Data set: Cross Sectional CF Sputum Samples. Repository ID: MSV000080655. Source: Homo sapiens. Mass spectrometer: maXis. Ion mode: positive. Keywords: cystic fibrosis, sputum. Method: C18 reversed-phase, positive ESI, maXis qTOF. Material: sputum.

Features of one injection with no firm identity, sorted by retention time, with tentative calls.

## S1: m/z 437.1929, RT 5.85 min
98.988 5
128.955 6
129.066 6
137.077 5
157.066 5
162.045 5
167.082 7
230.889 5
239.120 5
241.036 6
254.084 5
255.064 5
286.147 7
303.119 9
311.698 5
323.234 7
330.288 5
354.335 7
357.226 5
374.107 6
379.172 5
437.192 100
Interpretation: Best ion formula, uncertain: C24H30NaO6+. This scan alone may not settle the call.

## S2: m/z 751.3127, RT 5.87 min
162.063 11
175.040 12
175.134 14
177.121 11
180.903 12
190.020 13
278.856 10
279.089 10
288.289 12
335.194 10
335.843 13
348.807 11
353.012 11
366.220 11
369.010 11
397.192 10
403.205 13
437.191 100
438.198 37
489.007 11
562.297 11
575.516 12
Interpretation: Unknown.

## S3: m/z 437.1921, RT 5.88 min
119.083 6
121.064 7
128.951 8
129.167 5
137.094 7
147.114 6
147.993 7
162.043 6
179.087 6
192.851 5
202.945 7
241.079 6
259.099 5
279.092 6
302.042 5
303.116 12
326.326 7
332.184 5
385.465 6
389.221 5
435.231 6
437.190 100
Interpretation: Best ion formula, uncertain: C24H30NaO6+.

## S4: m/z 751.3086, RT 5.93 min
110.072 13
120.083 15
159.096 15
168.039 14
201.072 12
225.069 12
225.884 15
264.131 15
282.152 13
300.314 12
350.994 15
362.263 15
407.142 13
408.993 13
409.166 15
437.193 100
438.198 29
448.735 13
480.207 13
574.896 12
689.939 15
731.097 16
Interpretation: Tentative formulas, best first: C40H51N2O8S2+, score 0.16.

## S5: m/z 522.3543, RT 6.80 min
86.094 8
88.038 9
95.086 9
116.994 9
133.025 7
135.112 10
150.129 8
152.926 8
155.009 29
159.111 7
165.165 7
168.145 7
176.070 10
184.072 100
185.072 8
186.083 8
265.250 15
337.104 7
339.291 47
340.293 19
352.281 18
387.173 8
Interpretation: The ion is C26H53NO7P+. This scan alone may not settle the call.

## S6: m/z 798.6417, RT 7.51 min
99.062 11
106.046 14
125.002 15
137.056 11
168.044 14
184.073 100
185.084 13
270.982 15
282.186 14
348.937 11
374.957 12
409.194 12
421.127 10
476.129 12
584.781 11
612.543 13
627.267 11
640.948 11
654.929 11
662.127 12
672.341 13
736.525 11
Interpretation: Best ion formula, uncertain: C46H89NO7P+. This scan alone may not settle the call.

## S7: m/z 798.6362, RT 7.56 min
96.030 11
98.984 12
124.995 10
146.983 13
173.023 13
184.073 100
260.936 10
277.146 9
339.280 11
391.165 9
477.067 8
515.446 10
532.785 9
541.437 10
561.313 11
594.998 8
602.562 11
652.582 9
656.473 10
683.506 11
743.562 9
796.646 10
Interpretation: Tentatively the lipid PC O-38:3 (C46H88NO7P, [M+H]+). (p = 0.64)

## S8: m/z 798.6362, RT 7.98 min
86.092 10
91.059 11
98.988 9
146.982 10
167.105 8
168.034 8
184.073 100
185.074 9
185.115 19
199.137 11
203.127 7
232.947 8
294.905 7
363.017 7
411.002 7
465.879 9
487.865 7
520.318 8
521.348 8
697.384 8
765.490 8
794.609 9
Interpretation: Likely formula C46H88NO7P ([M+H]+, ion C46H89NO7P+). Class: Glycerophospholipids. (p = 0.74)

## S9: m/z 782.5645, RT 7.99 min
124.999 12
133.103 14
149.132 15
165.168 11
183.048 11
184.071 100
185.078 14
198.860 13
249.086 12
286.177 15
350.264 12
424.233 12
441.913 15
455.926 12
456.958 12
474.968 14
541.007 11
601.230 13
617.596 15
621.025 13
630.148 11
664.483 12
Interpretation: Best ion formula, uncertain: C44H81NO8P+.

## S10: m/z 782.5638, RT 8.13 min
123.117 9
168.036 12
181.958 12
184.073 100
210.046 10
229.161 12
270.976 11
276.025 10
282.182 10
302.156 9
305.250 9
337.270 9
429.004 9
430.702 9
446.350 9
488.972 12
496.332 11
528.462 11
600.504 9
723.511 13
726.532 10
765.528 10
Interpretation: Tentatively the lipid PC 36:4 (C44H80NO8P, [M+H]+). This scan alone may not settle the call. (p = 0.67)

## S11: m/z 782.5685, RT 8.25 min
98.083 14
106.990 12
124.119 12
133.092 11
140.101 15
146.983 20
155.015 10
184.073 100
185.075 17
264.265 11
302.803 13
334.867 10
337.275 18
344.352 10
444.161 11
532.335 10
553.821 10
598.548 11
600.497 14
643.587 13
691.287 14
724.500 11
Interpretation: Fragment formulas: 600.497 C38H66NO4+, 337.275 C21H37O3+, 146.983 C4H4O4P+, 106.990 C2H4O3P+. Probably PC 36:4, C44H80NO8P, as [M+H]+. (p = 0.74)

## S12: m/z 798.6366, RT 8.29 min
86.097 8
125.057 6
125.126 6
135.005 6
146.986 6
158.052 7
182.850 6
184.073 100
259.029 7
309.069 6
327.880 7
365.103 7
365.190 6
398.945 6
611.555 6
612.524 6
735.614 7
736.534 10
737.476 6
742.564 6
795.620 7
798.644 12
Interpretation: Main product ions: 611.555 C38H76O3P+, 86.097 C5H12N+. Probably PC O-38:3, C46H88NO7P, as [M+H]+. (p = 0.74)

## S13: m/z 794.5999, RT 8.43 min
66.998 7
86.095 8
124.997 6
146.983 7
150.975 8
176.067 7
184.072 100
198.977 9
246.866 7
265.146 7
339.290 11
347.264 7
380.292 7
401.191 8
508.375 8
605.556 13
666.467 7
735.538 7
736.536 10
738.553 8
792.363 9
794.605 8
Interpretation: Tentatively the lipid PC O-38:5 (C46H84NO7P, [M+H]+). (p = 0.50)

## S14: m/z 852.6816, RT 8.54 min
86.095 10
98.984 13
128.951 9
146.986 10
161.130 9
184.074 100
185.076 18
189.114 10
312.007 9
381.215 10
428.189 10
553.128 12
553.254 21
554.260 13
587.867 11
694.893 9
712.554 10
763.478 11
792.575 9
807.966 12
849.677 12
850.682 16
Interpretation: Best ion formula, uncertain: C50H95NO7P+.

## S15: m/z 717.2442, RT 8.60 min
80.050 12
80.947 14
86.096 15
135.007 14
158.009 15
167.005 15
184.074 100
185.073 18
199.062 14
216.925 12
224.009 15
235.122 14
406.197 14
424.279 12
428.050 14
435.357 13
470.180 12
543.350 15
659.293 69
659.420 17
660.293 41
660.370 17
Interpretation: By mass alone: 86.096 C5H12N+, 80.050 C5H6N+.

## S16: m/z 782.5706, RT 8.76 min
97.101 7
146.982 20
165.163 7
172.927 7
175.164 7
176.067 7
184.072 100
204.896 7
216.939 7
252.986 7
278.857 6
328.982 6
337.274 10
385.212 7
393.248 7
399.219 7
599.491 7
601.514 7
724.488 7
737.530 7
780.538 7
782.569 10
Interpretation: Best ion formula, uncertain: C44H81NO8P+. Class: Glycerophospholipids. (p = 0.80)

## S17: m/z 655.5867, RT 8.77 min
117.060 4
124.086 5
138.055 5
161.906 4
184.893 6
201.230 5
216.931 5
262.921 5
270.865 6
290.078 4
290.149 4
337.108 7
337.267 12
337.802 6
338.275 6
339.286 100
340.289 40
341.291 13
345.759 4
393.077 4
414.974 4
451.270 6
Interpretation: Best ion formula, uncertain: C38H80NaO6+. This scan alone may not settle the call. (p = 0.86)

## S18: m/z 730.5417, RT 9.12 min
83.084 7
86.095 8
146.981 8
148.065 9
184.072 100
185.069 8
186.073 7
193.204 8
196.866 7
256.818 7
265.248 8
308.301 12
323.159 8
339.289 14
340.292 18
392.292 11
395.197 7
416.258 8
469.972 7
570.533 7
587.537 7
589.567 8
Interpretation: Tentatively the lipid PC 32:2 (C40H76NO8P, [M+H]+). This scan alone may not settle the call. (p = 0.68)

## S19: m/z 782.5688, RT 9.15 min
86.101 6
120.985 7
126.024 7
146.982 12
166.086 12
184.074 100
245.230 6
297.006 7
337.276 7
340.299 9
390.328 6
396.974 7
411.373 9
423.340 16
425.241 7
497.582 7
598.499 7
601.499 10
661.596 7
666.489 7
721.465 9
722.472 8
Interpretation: Fragment formulas: 666.489 C38H69NO6P+, 340.299 C24H38N+, 166.086 C9H12NO2+. Likely formula C44H80NO8P ([M+H]+, ion C44H81NO8P+). Class: Glycerophospholipids. (p = 0.90)

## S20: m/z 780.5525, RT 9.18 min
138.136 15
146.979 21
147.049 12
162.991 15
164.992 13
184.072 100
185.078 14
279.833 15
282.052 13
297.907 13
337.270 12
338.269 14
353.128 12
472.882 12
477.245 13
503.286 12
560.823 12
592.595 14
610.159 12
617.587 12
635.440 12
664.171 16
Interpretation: Probably PC 36:5, C44H78NO8P, as [M+H]+.

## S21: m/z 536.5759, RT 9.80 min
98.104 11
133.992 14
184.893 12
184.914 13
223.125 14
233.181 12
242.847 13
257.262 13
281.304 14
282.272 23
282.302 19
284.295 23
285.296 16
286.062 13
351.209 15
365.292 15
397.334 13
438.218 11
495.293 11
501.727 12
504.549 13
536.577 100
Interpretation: Best ion formula, uncertain: C36H74NO+. This scan alone may not settle the call. Some main peaks are unassigned, so the spectrum may be mixed.

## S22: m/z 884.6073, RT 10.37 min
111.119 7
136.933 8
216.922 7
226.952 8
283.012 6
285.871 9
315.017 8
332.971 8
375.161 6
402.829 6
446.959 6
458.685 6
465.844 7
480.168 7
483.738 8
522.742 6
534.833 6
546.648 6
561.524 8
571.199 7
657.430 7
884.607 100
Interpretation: The ion is C46H87NNaO13+. Another ion of the same compound would help confirm this.
